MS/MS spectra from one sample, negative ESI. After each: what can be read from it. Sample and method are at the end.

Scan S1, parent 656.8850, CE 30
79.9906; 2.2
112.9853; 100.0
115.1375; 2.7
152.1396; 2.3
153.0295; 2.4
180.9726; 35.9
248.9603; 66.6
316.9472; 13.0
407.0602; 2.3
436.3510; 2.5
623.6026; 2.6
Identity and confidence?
Likely inorganic or metal-containing ion. RT 13.9 min.

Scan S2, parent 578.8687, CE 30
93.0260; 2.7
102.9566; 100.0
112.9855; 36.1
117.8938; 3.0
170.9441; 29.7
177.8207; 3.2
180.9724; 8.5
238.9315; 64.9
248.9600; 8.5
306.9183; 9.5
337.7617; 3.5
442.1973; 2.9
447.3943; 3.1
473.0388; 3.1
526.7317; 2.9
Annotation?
Likely inorganic or metal-containing ion. RT 13.9 min.

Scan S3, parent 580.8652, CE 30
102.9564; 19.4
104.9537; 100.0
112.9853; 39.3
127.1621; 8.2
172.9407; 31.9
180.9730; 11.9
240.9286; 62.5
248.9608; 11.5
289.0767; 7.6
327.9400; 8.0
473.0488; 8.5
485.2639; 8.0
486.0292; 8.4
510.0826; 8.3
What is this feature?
Likely inorganic or metal-containing ion. RT 13.9 min.

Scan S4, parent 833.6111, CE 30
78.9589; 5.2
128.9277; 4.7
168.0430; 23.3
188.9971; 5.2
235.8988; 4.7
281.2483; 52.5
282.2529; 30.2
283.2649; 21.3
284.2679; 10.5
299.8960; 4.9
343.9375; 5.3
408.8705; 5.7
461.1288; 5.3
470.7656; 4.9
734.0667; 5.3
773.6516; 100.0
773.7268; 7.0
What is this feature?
Tentative composition C45H87NO10P-. The selected precursor is its M+1 isotope peak. RT 13.9 min.

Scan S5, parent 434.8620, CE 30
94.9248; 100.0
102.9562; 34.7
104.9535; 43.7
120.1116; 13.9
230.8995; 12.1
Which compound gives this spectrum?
Likely inorganic or metal-containing ion. RT 14.0 min.

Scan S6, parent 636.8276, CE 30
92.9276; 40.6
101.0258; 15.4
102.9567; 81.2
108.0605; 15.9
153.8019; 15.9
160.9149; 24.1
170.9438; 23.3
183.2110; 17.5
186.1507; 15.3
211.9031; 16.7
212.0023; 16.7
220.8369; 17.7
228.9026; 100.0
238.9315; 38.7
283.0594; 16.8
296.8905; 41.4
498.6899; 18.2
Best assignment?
Likely inorganic or metal-containing ion. RT 14.0 min.

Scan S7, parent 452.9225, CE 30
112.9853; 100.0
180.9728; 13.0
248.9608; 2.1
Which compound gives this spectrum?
Reads as salt cluster ion (C7H7O14Na6-). RT 14.1 min.

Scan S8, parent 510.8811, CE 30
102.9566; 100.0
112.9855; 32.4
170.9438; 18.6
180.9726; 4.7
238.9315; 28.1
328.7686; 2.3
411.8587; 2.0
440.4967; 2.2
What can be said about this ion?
Likely inorganic or metal-containing ion. RT 14.0 min.

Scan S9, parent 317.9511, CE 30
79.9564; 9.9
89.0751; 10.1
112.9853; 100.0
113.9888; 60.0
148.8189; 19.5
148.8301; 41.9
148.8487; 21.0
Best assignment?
Likely inorganic or metal-containing ion. RT 14.0 min.

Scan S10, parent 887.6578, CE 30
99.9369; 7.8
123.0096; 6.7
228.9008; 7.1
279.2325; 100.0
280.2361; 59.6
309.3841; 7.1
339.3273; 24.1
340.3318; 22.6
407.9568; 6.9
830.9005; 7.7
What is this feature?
Probably PC 40:2, C48H92NO8P, as [M+HCOO]-. The selected precursor is its M+1 isotope peak. RT 14.0 min.

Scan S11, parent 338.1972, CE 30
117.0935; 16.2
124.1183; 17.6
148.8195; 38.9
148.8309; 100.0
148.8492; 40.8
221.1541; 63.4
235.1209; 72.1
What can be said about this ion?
Tentative composition C18H28NO5-. A better scan would help confirm this. Much of the strong signal is not assigned to this ion. RT 14.0 min.

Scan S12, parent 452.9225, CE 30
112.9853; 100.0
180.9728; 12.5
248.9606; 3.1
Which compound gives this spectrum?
Reads as salt cluster ion (C7H7O14Na6-). RT 14.0 min.

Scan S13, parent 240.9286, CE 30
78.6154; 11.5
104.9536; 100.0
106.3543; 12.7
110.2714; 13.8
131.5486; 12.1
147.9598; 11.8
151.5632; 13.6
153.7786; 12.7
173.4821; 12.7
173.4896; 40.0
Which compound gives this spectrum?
Likely inorganic or metal-containing ion. A better scan would help confirm this. RT 14.1 min.

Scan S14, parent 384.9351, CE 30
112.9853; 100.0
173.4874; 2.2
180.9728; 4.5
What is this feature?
Reads as salt cluster ion (C6O6F9Na2-). RT 14.0 min.

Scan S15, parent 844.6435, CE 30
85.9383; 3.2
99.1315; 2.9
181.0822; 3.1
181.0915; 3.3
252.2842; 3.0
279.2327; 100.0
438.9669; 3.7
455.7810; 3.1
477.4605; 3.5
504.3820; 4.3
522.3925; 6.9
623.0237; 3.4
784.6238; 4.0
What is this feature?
Fragment formulas: 784.6238 C45H87NO7P-, 522.3925 C27H57NO6P-, 504.3820 C27H55NO5P-, 279.2327 C18H31O2-. A weak lead: PC O-38:2, C46H90NO7P, [M+HCOO]-. RT 14.0 min.

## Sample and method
Organism: Helicoverpa armigera
Acquired on: Thermo Fusion Tribrid Orbitrap
Time: early response (0.5-6 h)
Medium: artificial diet
Treatment: artificial diet (control)
Material: whole larvae
Method: negative mode
Run details: sample source: Early
Study: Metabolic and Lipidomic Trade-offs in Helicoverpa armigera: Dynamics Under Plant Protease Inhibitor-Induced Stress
